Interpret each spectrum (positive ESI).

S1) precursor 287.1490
  [69.0335,7] (C4H5O+)
  [71.0492,3]
  [85.0284,2]
  [85.0396,6]
  [86.0599,2]
  [87.0440,5] (C4H7O2+)
  [91.0542,7] (C7H7+)
  [99.0441,9] (C5H7O2+)
  [101.0596,3]
  [107.0490,12] (C7H7O+)
  [113.0596,100] (C6H9O2+)
  [114.0634,4]
  [114.0912,2]
  [123.0803,2]
  [125.0597,3]
  [135.0802,9] (C9H11O+)
  [163.0752,29]
  [167.0702,50] (C9H11O3+)
  [168.0739,2]
  [172.0604,5]
  [193.0862,3]
  [195.1015,25] (C11H15O3+ (C3H8O3 lost))
  [202.1802,3]
  [209.1290,3]
  [211.0968,5] (C11H15O4+ (C3H8O2 lost))
  [213.1120,26] (C11H17O4+ (C3H6O2 lost))
  [251.1285,2]
  [287.1454,4] (C14H23O6+ (precursor))
Ion formula probably C14H23O6+. Retention time: 2.7 min.
Ranked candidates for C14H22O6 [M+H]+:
  0.11 C=C(C)C(=O)OCCOCCOCCOC(=O)C(=C)C
  0.89 none of these

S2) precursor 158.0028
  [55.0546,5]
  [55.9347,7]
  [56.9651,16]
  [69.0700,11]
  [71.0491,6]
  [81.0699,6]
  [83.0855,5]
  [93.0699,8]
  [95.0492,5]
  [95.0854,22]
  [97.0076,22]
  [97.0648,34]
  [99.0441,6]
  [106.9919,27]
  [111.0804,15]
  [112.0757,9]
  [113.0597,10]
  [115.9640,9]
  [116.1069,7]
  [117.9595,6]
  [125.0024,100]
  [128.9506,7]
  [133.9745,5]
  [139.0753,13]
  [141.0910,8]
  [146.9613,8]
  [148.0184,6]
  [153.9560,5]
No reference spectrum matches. No confident formula. Retention time: 2.4 min.

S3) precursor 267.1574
  [85.0648,3] (C5H9O+)
  [89.0596,4] (C4H9O2+)
  [91.0542,3] (C7H7+)
  [95.0491,3] (C6H7O+)
  [95.0855,3] (C7H11+)
  [99.0441,12] (C5H7O2+)
  [107.0856,3] (C8H11+)
  [109.0648,6] (C7H9O+)
  [121.0648,2] (C8H9O+)
  [123.0803,3] (C8H11O+)
  [125.0597,8] (C7H9O2+)
  [145.1012,3] (C11H13+)
  [149.0962,3] (C10H13O+)
  [161.0959,3] (C11H13O+)
  [167.1066,3] (C10H15O2+)
  [173.0959,4]
  [189.1276,4] (C13H17O+ (H7NaO3 lost))
  [191.1067,4]
  [194.0891,4]
  [203.1071,3]
  [209.1159,11]
  [221.1170,3]
  [231.1020,3]
  [231.1385,6]
  [244.0854,3]
  [249.1117,13]
  [249.1478,7]
  [267.1563,100] (C13H24NaO4+ (precursor))
Ion formula probably C13H24NaO4+. A better scan would help confirm this. Retention time: 2.7 min.

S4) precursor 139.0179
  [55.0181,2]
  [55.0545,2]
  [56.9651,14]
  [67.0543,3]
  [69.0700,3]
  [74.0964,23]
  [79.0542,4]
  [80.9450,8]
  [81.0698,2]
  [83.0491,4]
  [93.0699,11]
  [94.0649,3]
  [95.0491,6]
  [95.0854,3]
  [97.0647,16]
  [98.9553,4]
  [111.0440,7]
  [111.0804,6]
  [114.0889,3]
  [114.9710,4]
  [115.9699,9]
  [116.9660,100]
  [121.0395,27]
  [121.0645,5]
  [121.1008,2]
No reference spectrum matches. No confident formula. Retention time: 2.5 min.

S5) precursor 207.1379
  [84.9596,100]
  [85.0283,28] (C4H5O2+)
  [85.0646,13] (C5H9O+)
  [91.0541,11] (C7H7+)
  [95.0854,73] (C7H11+)
  [102.9701,25]
  [105.0698,14] (C8H9+)
  [107.0855,21] (C8H11+)
  [109.0647,9] (C7H9O+ (C6H10O lost))
  [113.0597,9] (C6H9O2+ (C7H10 lost))
  [119.0854,22] (C9H11+ (C4H8O2 lost))
  [120.9808,14]
  [121.1011,15] (C9H13+ (C4H6O2 lost))
  [123.0803,52] (C8H11O+ (C5H8O lost))
  [123.1166,26] (C9H15+ (C4H4O2 lost))
  [125.9861,19]
  [143.9967,67]
  [145.1009,9] (C11H13+ (C2H6O2 lost))
  [147.0803,13] (C10H11O+ (C3H8O lost))
  [147.1168,25] (C11H15+ (C2H4O2 lost))
  [149.0960,77] (C10H13O+ (C3H6O lost))
  [161.0960,12] (C11H13O+ (C2H6O lost))
  [161.1323,20] (C12H17+ (CH2O2 lost))
  [162.0073,10]
  [165.1273,18] (C11H17O+ (C2H2O lost))
  [184.9692,71]
  [189.1273,34] (C13H17O+ (H2O lost))
  [207.1379,83] (C13H19O2+ (precursor))
The ion is C13H19O2+. Retention time: 2.4 min.

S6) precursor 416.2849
  [87.0440,4]
  [89.0596,100] (C4H9O2+)
  [90.0629,3]
  [103.0388,2]
  [107.0702,2]
  [131.0701,2]
  [133.0858,82] (C6H13O3+)
  [134.0891,3]
  [177.1119,32] (C8H17O4+)
  [221.1378,5] (C10H21O5+)
  [239.1485,3]
  [283.1746,5] (C12H27O7+)
  [327.2009,5] (C14H31O8+ (C4H11NO lost))
  [371.2269,71] (C16H35O9+ (C2H7N lost))
  [372.2304,8]
  [416.2847,23] (C18H42NO9+ (precursor))
Ion C18H42NO9+, likely [M+NH4]+ of C18H38O9; structure open. Class: Organooxygen compounds. Retention time: 2.6 min.
Ranked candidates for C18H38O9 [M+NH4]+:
  0.41 3,6,9,12,15,18,21,24-octaoxahexacosan-1-ol, CCOCCOCCOCCOCCOCCOCCOCCOCCO
  0.59 none of these

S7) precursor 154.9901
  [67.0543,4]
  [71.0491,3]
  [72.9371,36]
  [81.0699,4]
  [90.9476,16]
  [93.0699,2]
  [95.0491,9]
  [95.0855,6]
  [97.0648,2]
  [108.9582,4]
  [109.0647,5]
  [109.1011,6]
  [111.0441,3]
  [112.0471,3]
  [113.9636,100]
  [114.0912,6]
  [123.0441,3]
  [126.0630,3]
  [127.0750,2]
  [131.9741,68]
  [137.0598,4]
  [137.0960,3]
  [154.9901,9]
Reads as inorganic or metal-containing ion. Retention time: 2.5 min.

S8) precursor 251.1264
  [59.0494,7] (C3H7O+)
  [81.0699,4] (C6H9+)
  [85.0648,6] (C5H9O+)
  [91.0542,13] (C7H7+)
  [93.0699,4] (C7H9+)
  [95.0855,5] (C7H11+)
  [99.0440,8] (C5H7O2+)
  [105.0700,4] (C8H9+)
  [107.0855,4] (C8H11+)
  [109.0648,7] (C7H9O+)
  [123.0803,6] (C8H11O+)
  [125.0599,4] (C7H9O2+)
  [133.1012,4] (C10H13+)
  [135.0807,4] (C9H11O+)
  [145.1010,6] (C11H13+)
  [158.1176,4]
  [169.1225,5] (C10H17O2+ (C2H3NaO2 lost))
  [173.0960,7] (C12H13O+ (H7NaO3 lost))
  [187.1111,6]
  [191.1064,7] (C12H15O2+ (H5NaO2 lost))
  [193.0855,4]
  [205.1221,6]
  [210.1099,18]
  [215.1048,4]
  [233.0452,4]
  [233.0804,5]
  [233.1164,12]
  [251.1255,100] (C12H20NaO4+ (precursor))
Ion C12H20NaO4+, likely [M+Na]+ of C12H20O4; structure open. This ion alone may not settle the call. Retention time: 2.7 min.

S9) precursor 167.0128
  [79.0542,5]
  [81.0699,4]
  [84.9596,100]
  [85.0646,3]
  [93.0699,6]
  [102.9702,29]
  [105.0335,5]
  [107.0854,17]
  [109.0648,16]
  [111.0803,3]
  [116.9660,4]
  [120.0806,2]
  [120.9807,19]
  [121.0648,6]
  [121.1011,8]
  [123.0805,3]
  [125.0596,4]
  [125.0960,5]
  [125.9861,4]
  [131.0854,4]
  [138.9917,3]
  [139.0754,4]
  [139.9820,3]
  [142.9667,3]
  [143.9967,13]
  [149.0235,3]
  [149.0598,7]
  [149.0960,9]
Reads as inorganic or metal-containing ion. A better scan would help confirm this. Retention time: 2.4 min.

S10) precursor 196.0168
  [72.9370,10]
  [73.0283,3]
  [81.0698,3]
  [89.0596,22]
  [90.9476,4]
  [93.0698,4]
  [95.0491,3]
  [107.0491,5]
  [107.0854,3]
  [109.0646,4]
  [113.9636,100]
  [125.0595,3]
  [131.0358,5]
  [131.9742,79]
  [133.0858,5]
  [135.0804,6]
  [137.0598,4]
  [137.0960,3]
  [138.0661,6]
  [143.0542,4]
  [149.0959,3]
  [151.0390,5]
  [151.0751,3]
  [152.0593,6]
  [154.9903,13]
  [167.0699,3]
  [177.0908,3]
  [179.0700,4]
Reads as iron adduct ion (FeC6H10N3O+). Retention time: 2.5 min.

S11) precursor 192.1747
  [58.0653,4] (C3H8N+)
  [91.0541,46] (C7H7+)
  [92.0574,2]
  [100.1120,20] (C6H14N+ (C7H8 lost))
  [105.0699,1]
  [128.0191,1]
  [133.0648,2]
  [133.1010,2] (C10H13+ (C3H9N lost))
  [135.0801,1]
  [147.0804,1]
  [161.0595,3]
  [168.9774,2]
  [169.9730,2]
  [175.0387,1]
  [192.1745,100] (C13H22N+ (precursor))
Tentatively benzyl-butyl-dimethylazanium, CCCC[N+](C)(C)Cc1ccccc1 or a related isomer (C13H22N, [M]+). Class: Benzene and substituted derivatives. Retention time: 2.6 min.
Ranked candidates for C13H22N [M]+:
  0.41 benzyl-butyl-dimethylazanium, CCCC[N+](C)(C)Cc1ccccc1
  0.59 none of these

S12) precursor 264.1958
  [58.0654,6] (C3H8N+)
  [81.0698,1]
  [87.0441,2]
  [91.0542,39] (C7H7+)
  [92.0576,2]
  [93.0699,1]
  [95.0492,1]
  [99.0440,2] (C5H7O2+)
  [107.0852,1]
  [109.0647,1]
  [119.0855,1]
  [123.0805,1]
  [135.0802,1]
  [161.0957,1]
  [172.1331,21] (C9H18NO2+ (C7H8 lost))
  [173.1364,1]
  [187.1114,1]
  [189.0906,1]
  [193.0862,1]
  [205.1217,1]
  [207.1013,1]
  [229.0513,1]
  [244.0778,2]
  [247.0599,1]
  [247.1325,2]
  [264.1957,100] (C16H26NO2+ (precursor))
Ion C16H26NO2+, likely [M]+ of C16H26NO2; structure open. Retention time: 2.6 min.
Ranked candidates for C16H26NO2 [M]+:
  0.09 C[N+](C)(CCCCCCC(=O)O)Cc1ccccc1 (in silico)
  0.06 CCCCOC(=O)CC[N+](C)(C)Cc1ccccc1 (in silico)
  0.85 none of these

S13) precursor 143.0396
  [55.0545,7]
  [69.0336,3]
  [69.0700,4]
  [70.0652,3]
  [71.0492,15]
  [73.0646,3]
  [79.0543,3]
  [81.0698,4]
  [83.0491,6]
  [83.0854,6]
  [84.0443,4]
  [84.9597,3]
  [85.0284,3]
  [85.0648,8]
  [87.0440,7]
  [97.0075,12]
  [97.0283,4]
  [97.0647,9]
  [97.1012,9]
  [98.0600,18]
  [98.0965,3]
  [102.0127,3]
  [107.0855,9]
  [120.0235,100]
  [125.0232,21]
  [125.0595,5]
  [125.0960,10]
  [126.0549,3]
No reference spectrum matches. No confident formula. Small ions: 98.0600 C5H8NO+, 97.0647 C6H9O+, 83.0491 C5H7O+, 71.0492 C4H7O+. Retention time: 2.6 min.

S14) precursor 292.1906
  [58.0655,2]
  [81.0697,2]
  [84.0807,2]
  [91.0542,33] (C7H7+)
  [92.0575,2]
  [95.0490,2]
  [97.0648,32] (C6H9O+)
  [99.0438,3] (C5H7O2+)
  [102.0913,2] (C5H12NO+)
  [111.0805,7] (C7H11O+)
  [123.0438,5] (C7H7O2+)
  [124.0472,2]
  [136.1120,11] (C9H14N+)
  [139.0390,11] (C7H7O3+)
  [139.0752,24] (C8H11O2+)
  [140.0418,4]
  [143.0699,3] (C7H11O3+)
  [157.0858,51] (C8H13O3+)
  [158.0891,2]
  [165.0544,3] (C9H9O3+)
  [186.1487,2] (C10H20NO2+)
  [193.1386,3]
  [200.1281,8] (C10H18NO3+ (C7H8 lost))
  [211.0748,2]
  [228.9132,2]
  [251.0878,2]
  [275.1059,2]
  [292.1904,100] (C17H26NO3+ (precursor))
Ion formula probably C17H26NO3+. Class: Benzene and substituted derivatives. Retention time: 2.5 min.

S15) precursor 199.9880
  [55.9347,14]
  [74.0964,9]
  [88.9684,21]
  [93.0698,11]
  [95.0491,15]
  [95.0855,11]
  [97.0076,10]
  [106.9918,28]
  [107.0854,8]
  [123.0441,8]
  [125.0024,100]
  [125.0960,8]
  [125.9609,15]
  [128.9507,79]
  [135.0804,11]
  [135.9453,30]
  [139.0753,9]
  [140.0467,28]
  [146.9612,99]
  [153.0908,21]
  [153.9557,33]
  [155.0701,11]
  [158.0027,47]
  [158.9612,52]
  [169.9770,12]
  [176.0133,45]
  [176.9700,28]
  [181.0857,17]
Reads as iron adduct ion (FeC5H8N2O3+). Retention time: 2.7 min.

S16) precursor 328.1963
  [59.0494,4]
  [71.0491,3]
  [73.0284,36] (C3H5O2+)
  [87.0440,8] (C4H7O2+)
  [89.0596,100] (C4H9O2+ (*CCOCCO))
  [90.0630,6]
  [91.0541,5] (C7H7+)
  [97.0648,16] (C6H9O+)
  [99.0441,4] (C5H7O2+)
  [99.0803,3]
  [103.0389,3]
  [103.0754,6] (C5H11O2+)
  [107.0703,4] (C4H11O3+)
  [109.0647,3]
  [113.0597,7] (C6H9O2+)
  [133.0859,57] (C6H13O3+ (*CCOCCOCCO))
  [134.0894,4]
  [140.0682,4]
  [151.1115,5] (C10H15O+)
  [169.1221,28] (C10H17O2+)
  [177.1121,17] (C8H17O4+ (*CCOCCOCCOCCO))
  [195.1231,3]
  [205.1063,3]
  [211.0755,9]
  [269.1361,3]
  [283.1749,42] (C12H27O7+ (CH3NO lost))
  [284.1798,4]
  [311.1690,12] (C13H27O8+ (NH3 lost))
Likely O=COCCOCCOCCOCCOCCOCCO (C13H26O8, [M+NH4]+). Class: Carboxylic acids and derivatives. Retention time: 2.7 min.
Ranked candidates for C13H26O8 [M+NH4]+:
  0.72 O=COCCOCCOCCOCCOCCOCCO
  0.28 none of these

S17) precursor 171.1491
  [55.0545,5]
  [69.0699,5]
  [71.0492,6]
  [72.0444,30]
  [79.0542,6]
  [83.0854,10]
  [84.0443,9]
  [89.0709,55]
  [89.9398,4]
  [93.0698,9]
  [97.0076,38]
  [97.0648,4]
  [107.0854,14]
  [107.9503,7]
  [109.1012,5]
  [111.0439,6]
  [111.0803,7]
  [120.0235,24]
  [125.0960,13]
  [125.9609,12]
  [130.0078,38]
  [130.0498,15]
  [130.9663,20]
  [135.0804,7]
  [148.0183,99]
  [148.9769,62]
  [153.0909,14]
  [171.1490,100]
Ion formula probably C9H19N2O+. A better scan would help confirm this. Much of the strong signal is not assigned to this ion. Retention time: 2.4 min.

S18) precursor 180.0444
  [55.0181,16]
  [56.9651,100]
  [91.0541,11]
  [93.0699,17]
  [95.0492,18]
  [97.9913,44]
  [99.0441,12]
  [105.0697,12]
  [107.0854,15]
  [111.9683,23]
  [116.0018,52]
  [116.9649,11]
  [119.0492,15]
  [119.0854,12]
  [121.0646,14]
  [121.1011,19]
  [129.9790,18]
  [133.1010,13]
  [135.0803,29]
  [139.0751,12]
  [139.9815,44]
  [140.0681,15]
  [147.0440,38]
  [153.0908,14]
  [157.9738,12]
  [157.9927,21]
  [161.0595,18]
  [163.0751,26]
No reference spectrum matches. No confident formula. Small ions: 105.0697 C8H9+, 55.0181 C3H3O+. Retention time: 2.7 min.

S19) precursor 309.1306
  [58.0654,3]
  [59.0495,2] (C3H7O+)
  [70.0229,1]
  [71.0492,2] (C4H7O+)
  [81.0697,1] (C6H9+)
  [87.0439,1] (C4H7O2+)
  [89.0598,1] (C4H9O2+)
  [91.0542,20] (C7H7+)
  [92.0575,2]
  [95.0855,1] (C7H11+)
  [99.0442,2] (C5H7O2+)
  [101.0595,2] (C5H9O2+)
  [109.0649,2] (C7H9O+)
  [109.1009,1] (C8H13+)
  [111.0804,2] (C7H11O+)
  [123.0805,2] (C8H11O+)
  [125.0959,1] (C8H13O+)
  [136.1119,1]
  [137.0961,1] (C9H13O+)
  [153.0909,3] (C9H13O2+)
  [155.1064,3] (C9H15O2+)
  [171.1010,1] (C9H15O3+)
  [200.1640,2]
  [216.1595,4]
  [244.0857,1]
  [247.1307,2] (C13H20NaO3+ (CH2O3 lost))
  [291.1204,4] (C14H20NaO5+ (H2O lost))
  [309.1310,100] (C14H22NaO6+ (precursor))
Ion formula probably C14H22NaO6+. A better scan would help confirm this. Retention time: 2.7 min.

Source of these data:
Source given for the study: built environment
Mass spectrometer: Q Exactive
Study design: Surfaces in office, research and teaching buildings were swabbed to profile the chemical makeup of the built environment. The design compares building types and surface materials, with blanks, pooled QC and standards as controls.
This injection: setting: research building; material: plastic surface swab; surface location: water_fountain; extract: 50% ethanol; method: C18 positive ESI Q Exactive Plus
Study: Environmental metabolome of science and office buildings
